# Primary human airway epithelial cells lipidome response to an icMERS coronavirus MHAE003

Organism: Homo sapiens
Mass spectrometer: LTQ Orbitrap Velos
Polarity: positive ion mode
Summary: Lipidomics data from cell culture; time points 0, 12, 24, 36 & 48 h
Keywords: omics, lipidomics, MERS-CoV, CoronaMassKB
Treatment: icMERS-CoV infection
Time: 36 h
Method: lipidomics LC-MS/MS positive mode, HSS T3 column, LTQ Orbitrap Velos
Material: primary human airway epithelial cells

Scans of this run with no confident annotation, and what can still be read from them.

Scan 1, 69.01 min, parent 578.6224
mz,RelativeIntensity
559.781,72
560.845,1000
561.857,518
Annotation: Ion formula probably C39H80NO+.

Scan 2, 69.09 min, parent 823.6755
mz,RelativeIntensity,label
95.086,317,C7H11+
97.101,152,C7H13+
109.101,184,C8H13+
121.101,252,C9H13+
123.117,134,C9H15+
135.117,209,C10H15+
137.132,89,C10H17+
149.132,115,C11H17+
237.221,161,C16H29O+
519.440,160,C33H59O4+
547.472,621,C35H63O4+
569.454,373,C37H61O4+
575.503,154,C37H67O4+
823.678,1000,C53H91O6+ (precursor)
Annotation: Ion formula probably C53H91O6+.

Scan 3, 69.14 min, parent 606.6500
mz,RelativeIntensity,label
284.295,331,C18H38NO+
300.326,57,C19H42NO+
312.326,21,C20H42NO+
340.358,335,C22H46NO+
356.389,47,C23H50NO+
606.655,1000,C41H84NO+ (precursor)
Annotation: Ion formula probably C41H84NO+. (p = 0.67).
Chance of each structure for C41H83NO [M+H]+: CCCCCCCCCCCCCCCCCCCCCC(=O)NCCCCCCCCCCCCCCCCCCC (in silico) (0.07); CCCCCCCCCCCCCCCCCCCCCCCNC(=O)CCCCCCCCCCCCCCCCC (in silico) (0.05); none of these (0.88)

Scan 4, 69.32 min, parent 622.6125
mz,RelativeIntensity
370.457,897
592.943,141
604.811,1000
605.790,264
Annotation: Ion formula probably C40H80NO3+.

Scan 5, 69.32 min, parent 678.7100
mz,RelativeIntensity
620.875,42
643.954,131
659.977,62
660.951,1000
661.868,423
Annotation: Ion formula probably C45H92NO2+. This scan alone may not settle the call.

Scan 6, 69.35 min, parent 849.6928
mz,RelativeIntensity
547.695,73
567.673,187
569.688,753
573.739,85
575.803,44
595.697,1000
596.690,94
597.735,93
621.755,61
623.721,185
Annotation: Ion formula probably C53H94NaO6+. This scan alone may not settle the call.

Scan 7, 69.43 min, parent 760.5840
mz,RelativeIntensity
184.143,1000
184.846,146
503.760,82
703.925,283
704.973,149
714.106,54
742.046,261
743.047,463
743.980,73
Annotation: Ion formula probably C42H83NO8P+. Much of the strong signal is not assigned to this ion.

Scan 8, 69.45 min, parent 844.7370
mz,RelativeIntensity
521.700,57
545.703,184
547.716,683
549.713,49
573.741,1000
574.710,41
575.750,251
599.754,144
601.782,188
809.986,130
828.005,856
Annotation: Ion formula C53H98NO6+; adduct and structure open. This scan alone may not settle the call.

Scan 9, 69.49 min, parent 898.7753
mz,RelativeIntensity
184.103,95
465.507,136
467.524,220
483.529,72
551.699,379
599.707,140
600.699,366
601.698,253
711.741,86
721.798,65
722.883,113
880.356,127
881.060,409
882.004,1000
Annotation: Ion formula C57H102NO6+; adduct and structure open. What was isolated is the M+2 isotope of that ion.

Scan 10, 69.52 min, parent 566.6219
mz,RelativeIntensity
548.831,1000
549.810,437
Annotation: Likely inorganic or metal-containing ion. (p = 0.80)

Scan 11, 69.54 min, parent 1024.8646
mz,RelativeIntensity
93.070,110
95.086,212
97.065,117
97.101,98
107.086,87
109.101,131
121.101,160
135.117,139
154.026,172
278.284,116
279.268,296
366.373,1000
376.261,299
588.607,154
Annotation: By mass alone: 135.117 C10H15+, 121.101 C9H13+, 109.101 C8H13+, 107.086 C8H11+, 97.101 C7H13+, 95.086 C7H11+, 93.070 C7H9+.

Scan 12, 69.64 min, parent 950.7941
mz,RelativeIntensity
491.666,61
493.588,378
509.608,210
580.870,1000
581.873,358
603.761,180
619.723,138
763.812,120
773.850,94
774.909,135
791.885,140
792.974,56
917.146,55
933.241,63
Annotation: Ion formula probably C57H108NO9+. This scan alone may not settle the call. Much of the strong signal is not assigned to this ion.

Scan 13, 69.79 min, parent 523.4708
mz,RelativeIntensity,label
95.086,817,C7H11+
97.101,244,C7H13+
109.101,538,C8H13+
111.117,132,C8H15+
123.117,306,C9H15+
137.132,145,C10H17+
151.148,51,C11H19+
211.206,230,C14H27O+
239.237,140,C16H31O+
254.284,168,
268.300,78,
282.316,74,
504.550,38,
523.472,1000,C33H63O4+ (precursor)
Annotation: Ion formula probably C33H63O4+.

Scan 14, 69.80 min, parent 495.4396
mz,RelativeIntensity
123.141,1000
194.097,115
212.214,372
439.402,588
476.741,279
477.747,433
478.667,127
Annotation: Ion formula C31H59O4+; adduct and structure open. This scan alone may not settle the call.

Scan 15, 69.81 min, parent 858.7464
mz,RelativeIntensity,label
95.086,513,C7H11+
97.101,172,C7H13+
109.101,327,C8H13+
121.101,324,C9H13+
123.117,191,C9H15+
135.117,270,C10H15+
149.133,158,C11H17+
184.073,209,C9H12O4+•
237.221,159,C16H29O+
559.472,354,C36H63O4+
561.488,1000,C36H65O4+
573.488,541,C37H65O4+
587.504,757,C38H67O4+
601.519,243,C39H69O4+
Annotation: Ion formula probably C54H100NO6+.

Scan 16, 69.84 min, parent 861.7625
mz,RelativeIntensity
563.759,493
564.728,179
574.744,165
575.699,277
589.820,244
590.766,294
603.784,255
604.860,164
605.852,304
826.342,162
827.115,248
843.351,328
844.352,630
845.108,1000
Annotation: Ion formula probably C53H101N2O6+. Another ion of the same compound would help confirm this.

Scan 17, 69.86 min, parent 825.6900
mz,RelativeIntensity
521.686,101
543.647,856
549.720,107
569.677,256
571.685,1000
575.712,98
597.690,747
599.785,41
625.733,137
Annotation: Ion formula probably C51H94NaO6+. This scan alone may not settle the call.

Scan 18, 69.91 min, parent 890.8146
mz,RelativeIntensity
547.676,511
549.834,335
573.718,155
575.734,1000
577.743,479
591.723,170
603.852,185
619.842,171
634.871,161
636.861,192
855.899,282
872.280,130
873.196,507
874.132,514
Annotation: Ion formula probably C56H108NO6+.

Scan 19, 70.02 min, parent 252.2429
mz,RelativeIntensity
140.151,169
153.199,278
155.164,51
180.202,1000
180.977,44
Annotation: Ion formula C15H30N3+; adduct and structure open. This scan alone may not settle the call. Much of the strong signal is not assigned to this ion.

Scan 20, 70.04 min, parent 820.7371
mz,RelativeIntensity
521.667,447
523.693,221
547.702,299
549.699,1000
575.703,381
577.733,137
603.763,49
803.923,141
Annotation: Ion formula C51H98NO6+; adduct and structure open. This scan alone may not settle the call.

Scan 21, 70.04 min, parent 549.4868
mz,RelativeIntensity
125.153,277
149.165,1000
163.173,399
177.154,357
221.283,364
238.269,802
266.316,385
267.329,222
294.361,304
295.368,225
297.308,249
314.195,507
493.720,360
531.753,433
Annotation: Ion formula C35H65O4+; adduct and structure open. This scan alone may not settle the call.

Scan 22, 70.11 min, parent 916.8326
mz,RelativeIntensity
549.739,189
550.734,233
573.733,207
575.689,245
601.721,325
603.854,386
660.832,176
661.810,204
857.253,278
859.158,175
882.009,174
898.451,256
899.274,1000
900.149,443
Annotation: Ion formula probably C58H110NO6+.

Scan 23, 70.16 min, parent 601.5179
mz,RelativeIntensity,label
91.054,106,C7H7+
93.070,260,C7H9+
95.086,1000,C7H11+
97.101,295,C7H13+
107.086,223,C8H11+
109.101,540,C8H13+
121.101,389,C9H13+
123.117,226,C9H15+
133.101,112,C10H13+
135.117,302,C10H15+
137.132,116,C10H17+
149.132,170,C11H17+
163.148,101,C12H19+
601.518,112,C39H69O4+ (precursor)
Annotation: Likely formula C39H70O5 ([M+H-H2O]+, ion C39H69O4+). (p = 0.84)

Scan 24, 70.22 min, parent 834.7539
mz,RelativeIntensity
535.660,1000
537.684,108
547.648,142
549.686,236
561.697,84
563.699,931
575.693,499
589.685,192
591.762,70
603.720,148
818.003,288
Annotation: Ion formula probably C52H100NO6+.

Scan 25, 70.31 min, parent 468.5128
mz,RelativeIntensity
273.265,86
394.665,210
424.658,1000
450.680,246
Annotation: Ion formula probably C31H66NO+.

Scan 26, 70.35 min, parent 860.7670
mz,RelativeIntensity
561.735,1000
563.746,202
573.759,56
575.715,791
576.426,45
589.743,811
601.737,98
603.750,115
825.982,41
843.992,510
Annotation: Ion formula C54H102NO6+; adduct and structure open. This scan alone may not settle the call.

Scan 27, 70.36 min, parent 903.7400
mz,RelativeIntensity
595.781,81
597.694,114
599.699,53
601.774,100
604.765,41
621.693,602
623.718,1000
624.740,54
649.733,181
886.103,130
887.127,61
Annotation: Ion formula C57H100NaO6+; adduct and structure open. This scan alone may not settle the call.

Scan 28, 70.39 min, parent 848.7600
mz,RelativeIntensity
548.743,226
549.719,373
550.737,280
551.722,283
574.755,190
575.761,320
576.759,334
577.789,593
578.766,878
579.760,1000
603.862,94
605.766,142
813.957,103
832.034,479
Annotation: Ion formula probably C53H100NO6+. What was isolated is the M+2 isotope of that ion.

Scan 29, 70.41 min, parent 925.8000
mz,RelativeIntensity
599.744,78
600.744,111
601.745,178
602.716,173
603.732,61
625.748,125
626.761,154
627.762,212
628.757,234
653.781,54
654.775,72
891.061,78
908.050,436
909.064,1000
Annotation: Ion formula probably C59H106NO6+. What was isolated is the M+1 isotope of that ion.
